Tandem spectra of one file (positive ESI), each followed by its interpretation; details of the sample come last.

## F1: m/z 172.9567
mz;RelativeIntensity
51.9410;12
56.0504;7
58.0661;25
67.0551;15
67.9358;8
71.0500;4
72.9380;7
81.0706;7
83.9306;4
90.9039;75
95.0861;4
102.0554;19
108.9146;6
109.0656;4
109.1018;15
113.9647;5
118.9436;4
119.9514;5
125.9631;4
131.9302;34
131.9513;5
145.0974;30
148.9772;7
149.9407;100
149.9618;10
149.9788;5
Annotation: Likely inorganic or metal-containing ion. It comes off at 17.2 min.

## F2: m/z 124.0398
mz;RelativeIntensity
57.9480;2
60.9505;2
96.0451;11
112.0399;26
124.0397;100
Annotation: Best ion formula, uncertain: C6H6NO2+. It comes off at 17.2 min.
Assigned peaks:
  124.0397 C6H6NO2+ (precursor)
  96.0451 C5H6NO+ loss of CO

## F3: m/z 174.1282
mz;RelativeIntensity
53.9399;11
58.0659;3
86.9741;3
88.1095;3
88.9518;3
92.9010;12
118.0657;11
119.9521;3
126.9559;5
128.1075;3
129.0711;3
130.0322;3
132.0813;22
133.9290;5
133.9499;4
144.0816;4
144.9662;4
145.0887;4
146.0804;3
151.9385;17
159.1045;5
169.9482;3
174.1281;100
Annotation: The ion is C12H16N+. It comes off at 17.2 min.

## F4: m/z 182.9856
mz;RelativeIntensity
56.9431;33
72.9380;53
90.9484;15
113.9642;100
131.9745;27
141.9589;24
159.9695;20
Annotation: Likely inorganic or metal-containing ion. It comes off at 17.2 min.

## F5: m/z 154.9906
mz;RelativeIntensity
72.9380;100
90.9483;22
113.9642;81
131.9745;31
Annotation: Likely inorganic or metal-containing ion. It comes off at 17.2 min.

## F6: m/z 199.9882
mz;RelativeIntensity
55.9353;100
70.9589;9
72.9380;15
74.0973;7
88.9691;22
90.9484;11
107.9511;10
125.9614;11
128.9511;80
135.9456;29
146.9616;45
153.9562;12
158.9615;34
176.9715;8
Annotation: Likely inorganic or metal-containing ion. It comes off at 17.2 min.

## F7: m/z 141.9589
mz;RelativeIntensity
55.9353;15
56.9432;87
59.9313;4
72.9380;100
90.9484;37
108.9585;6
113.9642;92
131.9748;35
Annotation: Likely inorganic or metal-containing ion. It comes off at 17.2 min.

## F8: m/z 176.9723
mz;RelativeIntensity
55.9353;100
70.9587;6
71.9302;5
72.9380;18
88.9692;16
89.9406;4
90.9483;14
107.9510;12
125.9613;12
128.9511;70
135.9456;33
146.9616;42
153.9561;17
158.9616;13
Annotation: Likely inorganic or metal-containing ion. It comes off at 17.2 min.

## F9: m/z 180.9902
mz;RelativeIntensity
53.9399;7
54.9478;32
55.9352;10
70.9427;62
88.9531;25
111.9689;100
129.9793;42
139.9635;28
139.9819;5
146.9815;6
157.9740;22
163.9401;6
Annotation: Likely inorganic or metal-containing ion. It comes off at 17.2 min.

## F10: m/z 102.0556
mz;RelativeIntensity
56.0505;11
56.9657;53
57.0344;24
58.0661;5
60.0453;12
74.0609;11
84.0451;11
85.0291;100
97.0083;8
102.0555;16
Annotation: C4H8NO2+; most likely C4H7NO2 as [M+H]+. No structure assigned. It comes off at 17.2 min.
Possible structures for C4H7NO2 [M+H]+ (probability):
  0.17 Acetoacetamide, CC(=O)CC(N)=O
  0.83 other
Assigned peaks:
  102.0555 C4H8NO2+ (precursor)
  85.0291 C4H5O2+ loss of NH3
  84.0451 C4H6NO+ loss of H2O
  74.0609 C3H8NO+ loss of CO
  60.0453 C2H6NO+ loss of C2H2O
  58.0661 C3H8N+ loss of CO2
  57.0344 C3H5O+ loss of CH3NO
  56.0505 C3H6N+ loss of CH2O2

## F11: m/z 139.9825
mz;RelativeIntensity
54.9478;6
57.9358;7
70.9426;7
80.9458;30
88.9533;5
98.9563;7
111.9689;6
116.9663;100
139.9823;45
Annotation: Likely inorganic or metal-containing ion. It comes off at 17.2 min.

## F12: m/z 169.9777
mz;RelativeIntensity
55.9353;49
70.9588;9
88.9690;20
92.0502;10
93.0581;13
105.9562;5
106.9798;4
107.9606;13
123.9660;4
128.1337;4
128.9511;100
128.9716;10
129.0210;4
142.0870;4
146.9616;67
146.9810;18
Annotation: Likely inorganic or metal-containing ion. It comes off at 17.2 min.

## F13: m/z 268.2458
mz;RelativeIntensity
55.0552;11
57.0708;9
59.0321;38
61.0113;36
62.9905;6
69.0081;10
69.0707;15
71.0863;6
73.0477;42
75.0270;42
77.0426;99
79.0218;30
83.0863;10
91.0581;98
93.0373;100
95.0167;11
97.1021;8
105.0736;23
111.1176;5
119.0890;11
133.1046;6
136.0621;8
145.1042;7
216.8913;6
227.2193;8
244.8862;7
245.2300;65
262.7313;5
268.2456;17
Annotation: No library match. Formula: undetermined. Small ions: 57.0708 C4H9+. It comes off at 17.2 min.

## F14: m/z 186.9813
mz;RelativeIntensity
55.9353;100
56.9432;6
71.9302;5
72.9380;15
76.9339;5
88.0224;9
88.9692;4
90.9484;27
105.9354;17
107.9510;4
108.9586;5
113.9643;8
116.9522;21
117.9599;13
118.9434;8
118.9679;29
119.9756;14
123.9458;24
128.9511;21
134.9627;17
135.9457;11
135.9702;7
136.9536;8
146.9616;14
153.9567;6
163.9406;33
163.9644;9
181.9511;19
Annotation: Likely inorganic or metal-containing ion. It comes off at 17.2 min.

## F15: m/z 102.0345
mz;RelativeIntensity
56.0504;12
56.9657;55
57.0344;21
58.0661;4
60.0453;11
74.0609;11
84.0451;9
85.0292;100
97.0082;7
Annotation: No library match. Formula: undetermined. It comes off at 17.2 min.

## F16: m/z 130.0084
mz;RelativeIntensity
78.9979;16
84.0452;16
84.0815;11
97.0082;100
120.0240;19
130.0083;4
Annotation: Likely aluminium adduct ion: AlC3H5NO3+. It comes off at 17.3 min.

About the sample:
Species: Mus musculus domesticus
Mass spectrometer: Q Exactive
Material: serum
Project: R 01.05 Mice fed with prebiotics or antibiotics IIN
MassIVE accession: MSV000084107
